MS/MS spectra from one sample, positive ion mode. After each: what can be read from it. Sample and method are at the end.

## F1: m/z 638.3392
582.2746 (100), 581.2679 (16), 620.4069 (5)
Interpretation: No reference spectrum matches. Formula candidates: C30H56NO9S2+, score 0.31. Precursor loses C4H8 to 582.2746. RT 2223 s.

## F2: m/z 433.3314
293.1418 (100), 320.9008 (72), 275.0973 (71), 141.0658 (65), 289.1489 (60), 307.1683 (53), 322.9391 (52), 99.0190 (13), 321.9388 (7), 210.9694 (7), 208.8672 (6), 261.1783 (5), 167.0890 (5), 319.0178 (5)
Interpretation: Best ion formula, uncertain: C27H45O4+. This scan alone may not settle the call. Some main peaks are unassigned, so the spectrum may be mixed. RT 2227 s.

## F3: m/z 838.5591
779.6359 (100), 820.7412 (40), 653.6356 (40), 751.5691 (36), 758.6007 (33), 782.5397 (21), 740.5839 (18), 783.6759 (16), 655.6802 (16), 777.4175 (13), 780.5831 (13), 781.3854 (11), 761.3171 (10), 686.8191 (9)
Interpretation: Best ion formula, uncertain: C46H81NO10P+. This scan alone may not settle the call. Some main peaks are unassigned, so the spectrum may be mixed. RT 2228 s.

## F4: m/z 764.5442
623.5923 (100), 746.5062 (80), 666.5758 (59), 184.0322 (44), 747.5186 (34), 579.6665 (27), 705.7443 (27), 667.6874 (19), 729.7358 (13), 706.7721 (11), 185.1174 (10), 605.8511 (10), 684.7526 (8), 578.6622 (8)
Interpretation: Best ion formula, uncertain: C40H79NO10P+. This scan alone may not settle the call. RT 2229 s.

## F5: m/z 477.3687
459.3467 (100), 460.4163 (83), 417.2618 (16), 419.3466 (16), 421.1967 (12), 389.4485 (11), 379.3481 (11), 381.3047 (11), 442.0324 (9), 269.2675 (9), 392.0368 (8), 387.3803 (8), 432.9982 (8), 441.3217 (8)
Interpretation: Best ion formula, uncertain: C28H49N2O4+. This scan alone may not settle the call. RT 2233 s.

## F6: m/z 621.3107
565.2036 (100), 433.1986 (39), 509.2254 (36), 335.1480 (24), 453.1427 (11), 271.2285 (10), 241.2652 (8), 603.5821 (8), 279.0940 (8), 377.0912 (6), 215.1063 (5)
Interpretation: Composition C33H51O7P2+; not identified further. This scan alone may not settle the call. RT 2235 s.

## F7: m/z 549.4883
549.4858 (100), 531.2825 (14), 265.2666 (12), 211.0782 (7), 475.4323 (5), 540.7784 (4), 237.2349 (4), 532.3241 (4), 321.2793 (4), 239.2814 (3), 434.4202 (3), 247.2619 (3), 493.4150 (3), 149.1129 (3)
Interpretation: Composition C35H65O4+; not identified further. This scan alone may not settle the call. RT 2236 s.

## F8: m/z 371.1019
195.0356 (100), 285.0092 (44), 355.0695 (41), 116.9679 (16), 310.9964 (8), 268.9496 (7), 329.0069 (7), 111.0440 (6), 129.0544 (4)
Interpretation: Reads as siloxane background ion. RT 2238 s.

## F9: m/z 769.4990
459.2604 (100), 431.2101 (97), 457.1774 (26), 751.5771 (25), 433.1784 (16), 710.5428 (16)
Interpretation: Best ion formula, uncertain: C40H75NaO10P+. Another ion of the same compound would help confirm this. Some main peaks are unassigned, so the spectrum may be mixed. RT 2240 s.

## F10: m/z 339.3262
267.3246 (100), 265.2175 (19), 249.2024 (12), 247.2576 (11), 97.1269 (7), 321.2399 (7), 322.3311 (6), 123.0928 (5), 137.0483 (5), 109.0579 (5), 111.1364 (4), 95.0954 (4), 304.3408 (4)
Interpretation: Composition C22H43O2+; not identified further. This scan alone may not settle the call. RT 2243 s.

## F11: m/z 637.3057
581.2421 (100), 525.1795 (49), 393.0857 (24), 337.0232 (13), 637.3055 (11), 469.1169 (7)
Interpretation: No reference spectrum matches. Formula candidates: C28H46N4NaO11+, score 0.09. Precursor loses C4H8 to 581.2421. RT 2248 s.

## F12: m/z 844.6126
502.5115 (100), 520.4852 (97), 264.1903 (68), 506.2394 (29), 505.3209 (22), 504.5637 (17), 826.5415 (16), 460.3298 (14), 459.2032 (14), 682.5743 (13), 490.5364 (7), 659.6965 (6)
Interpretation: Likely the lipid Hex2Cer 34:1;O2 (C46H87NO13, [M+H-H2O]+). This scan alone may not settle the call. RT 2253 s.
Fragment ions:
- 459.2032: C25H31O8+
- 490.5364: C34H68N+

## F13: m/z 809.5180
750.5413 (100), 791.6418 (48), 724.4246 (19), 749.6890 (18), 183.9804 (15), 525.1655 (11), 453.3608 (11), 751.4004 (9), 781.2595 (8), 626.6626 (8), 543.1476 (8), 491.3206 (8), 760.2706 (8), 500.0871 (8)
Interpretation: Best ion formula, uncertain: C41H78O13P+. Another ion of the same compound would help confirm this. Some main peaks are unassigned, so the spectrum may be mixed. RT 2254 s.

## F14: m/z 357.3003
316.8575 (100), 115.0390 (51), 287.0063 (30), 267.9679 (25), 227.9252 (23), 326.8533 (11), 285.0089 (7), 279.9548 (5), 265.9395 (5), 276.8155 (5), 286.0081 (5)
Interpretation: Best ion formula, uncertain: C21H41O4+. Some main peaks are unassigned, so the spectrum may be mixed. RT 2254 s.

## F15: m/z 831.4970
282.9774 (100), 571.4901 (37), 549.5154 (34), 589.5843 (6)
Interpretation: Ion C41H77NaO13P+, likely [M+Na]+ of C41H77O13P; structure open. Likely class: Glycerophospholipids. This scan alone may not settle the call. RT 2258 s.

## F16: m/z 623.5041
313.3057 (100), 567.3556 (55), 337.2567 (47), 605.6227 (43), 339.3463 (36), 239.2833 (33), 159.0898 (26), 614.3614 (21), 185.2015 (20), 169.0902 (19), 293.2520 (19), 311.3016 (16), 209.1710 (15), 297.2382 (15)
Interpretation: Composition C41H67O4+; not identified further. This scan alone may not settle the call. RT 2265 s.

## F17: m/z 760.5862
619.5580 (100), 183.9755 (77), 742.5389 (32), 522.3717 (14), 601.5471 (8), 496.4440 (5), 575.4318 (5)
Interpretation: Composition C42H83NO8P+; not identified further. This scan alone may not settle the call. RT 2269 s.

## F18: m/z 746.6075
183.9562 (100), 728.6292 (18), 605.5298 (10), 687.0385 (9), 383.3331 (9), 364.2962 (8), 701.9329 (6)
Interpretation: Best ion formula, uncertain: C42H85NO7P+. RT 2280 s.

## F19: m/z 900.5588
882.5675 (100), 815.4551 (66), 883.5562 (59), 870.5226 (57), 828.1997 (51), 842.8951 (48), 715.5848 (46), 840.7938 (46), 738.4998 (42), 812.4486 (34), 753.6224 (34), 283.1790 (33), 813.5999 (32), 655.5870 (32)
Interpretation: Best ion formula, uncertain: C47H83NO13P+. Another ion of the same compound would help confirm this. RT 2282 s.

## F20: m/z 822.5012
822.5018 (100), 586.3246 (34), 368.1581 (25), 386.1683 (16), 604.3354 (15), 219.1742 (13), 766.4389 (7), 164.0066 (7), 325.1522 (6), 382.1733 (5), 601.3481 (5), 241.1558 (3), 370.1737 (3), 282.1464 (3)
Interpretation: Ion C48H69N3NaO7+, likely [M+Na]+ of C48H69N3O7; structure open. RT 2283 s.
Fragment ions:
- 164.0066: C4H3N3NaO3+
- 219.1742: C15H23O+
- 241.1558: C15H22NaO+
- 282.1464: C16H21NNaO2+
- 325.1522: C17H22N2NaO3+
- 368.1581: C18H23N3NaO4+
- 370.1737: C18H25N3NaO4+
- 382.1733: C19H25N3NaO4+
- 386.1683: C18H25N3NaO5+
- 601.3481: C36H50NaO6+
- 766.4389: C44H61N3NaO7+
- 822.5018: C48H69N3NaO7+ precursor
Possible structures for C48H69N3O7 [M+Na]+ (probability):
- CC(C)(C)c1cc(Cn2c(=O)n(Cc3cc(C(C)(C)C)c(O)c(C(C)(C)C)c3)c(=O)n(Cc3cc(C(C)(C)C)c(O)c(C(C)(C)CO)c3)c2=O)cc(C(C)(C)C)c1O (in silico) (7%)
- CC(C)(C)c1cc(Cn2c(=O)n(Cc3cc(C(C)(C)C)c(O)c(C(C)(C)C)c3)c(=O)n(C(O)c3cc(C(C)(C)C)c(O)c(C(C)(C)C)c3)c2=O)cc(C(C)(C)C)c1O (in silico) (4%)
- CC(C)(C)c1cc(Cn2c(=O)n(Cc3cc(C(C)(C)C)c(O)c(C(C)(C)C)c3)c(=O)n(Cc3cc(C(C)(C)C)c(O)c(C(C)(C)C)c3O)c2=O)cc(C(C)(C)C)c1O (in silico) (4%)
- something else (85%)

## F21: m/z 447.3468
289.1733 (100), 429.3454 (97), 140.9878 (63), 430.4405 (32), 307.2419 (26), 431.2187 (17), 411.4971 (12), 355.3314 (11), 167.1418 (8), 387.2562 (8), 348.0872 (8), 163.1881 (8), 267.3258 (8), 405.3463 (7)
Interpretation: Best ion formula, uncertain: C28H47O4+. Some main peaks are unassigned, so the spectrum may be mixed. RT 2287 s.

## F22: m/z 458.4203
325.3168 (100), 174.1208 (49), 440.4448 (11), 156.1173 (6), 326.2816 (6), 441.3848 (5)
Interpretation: Composition C27H56NO4+; not identified further. This scan alone may not settle the call. RT 2289 s.

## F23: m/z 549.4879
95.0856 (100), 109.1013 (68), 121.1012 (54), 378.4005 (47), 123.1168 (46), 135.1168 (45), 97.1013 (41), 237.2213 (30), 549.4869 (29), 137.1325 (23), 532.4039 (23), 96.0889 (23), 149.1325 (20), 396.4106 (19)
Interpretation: Ion C35H65O4+, likely [M+H-H2O]+ of C35H66O5; structure open. RT 2299 s.
Fragment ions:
- 95.0856: C7H11+
- 97.1013: C7H13+
- 109.1013: C8H13+
- 121.1012: C9H13+
- 123.1168: C9H15+
- 135.1168: C10H15+
- 137.1325: C10H17+
- 149.1325: C11H17+
- 237.2213: C16H29O+
- 549.4869: C35H65O4+ precursor

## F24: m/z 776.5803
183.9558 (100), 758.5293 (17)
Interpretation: Best ion formula, uncertain: C42H83NO9P+. This scan alone may not settle the call. RT 2308 s.

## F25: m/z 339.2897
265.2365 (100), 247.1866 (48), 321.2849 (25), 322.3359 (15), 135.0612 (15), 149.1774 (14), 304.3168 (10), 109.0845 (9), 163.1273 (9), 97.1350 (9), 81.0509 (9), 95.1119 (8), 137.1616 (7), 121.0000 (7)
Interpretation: Composition C21H39O3+; not identified further. This scan alone may not settle the call. Some main peaks are unassigned, so the spectrum may be mixed. RT 2311 s.

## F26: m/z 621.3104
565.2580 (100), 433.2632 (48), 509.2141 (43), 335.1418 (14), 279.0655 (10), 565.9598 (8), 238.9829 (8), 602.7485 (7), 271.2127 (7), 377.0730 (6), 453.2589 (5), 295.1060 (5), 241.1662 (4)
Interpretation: Composition C33H51O7P2+; not identified further. This scan alone may not settle the call. RT 2316 s.

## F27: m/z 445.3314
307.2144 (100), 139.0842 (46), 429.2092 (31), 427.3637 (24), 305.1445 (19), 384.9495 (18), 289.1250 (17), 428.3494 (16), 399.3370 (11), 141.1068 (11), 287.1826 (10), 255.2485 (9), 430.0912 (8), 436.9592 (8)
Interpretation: Best ion formula, uncertain: C28H45O4+. This scan alone may not settle the call. Some main peaks are unassigned, so the spectrum may be mixed. RT 2319 s.

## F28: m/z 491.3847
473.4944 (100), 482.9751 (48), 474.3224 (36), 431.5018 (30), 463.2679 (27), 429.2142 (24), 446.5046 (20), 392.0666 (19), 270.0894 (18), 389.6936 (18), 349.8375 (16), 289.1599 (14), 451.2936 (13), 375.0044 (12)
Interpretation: Best ion formula, uncertain: C29H51N2O4+. This scan alone may not settle the call. Some main peaks are unassigned, so the spectrum may be mixed. RT 2322 s.

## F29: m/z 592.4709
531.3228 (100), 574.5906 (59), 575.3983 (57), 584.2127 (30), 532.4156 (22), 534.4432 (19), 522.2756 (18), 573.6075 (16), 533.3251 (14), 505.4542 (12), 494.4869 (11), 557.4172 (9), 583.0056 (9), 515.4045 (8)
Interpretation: Composition C32H67NO6P+; not identified further. This scan alone may not settle the call. RT 2324 s.

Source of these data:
Species: Homo sapiens
MS platform: LTQ Orbitrap Velos
Study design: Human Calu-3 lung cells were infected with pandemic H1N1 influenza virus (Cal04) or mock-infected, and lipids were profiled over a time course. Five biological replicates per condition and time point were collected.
Time: 48 h
Material: cultured lung cells, lipid extract
Strain: Calu-3
Extract: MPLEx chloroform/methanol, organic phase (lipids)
Treatment: mock infection
Method: lipidomics LC-MS/MS, positive mode, C18 column, LTQ Orbitrap Velos
Study: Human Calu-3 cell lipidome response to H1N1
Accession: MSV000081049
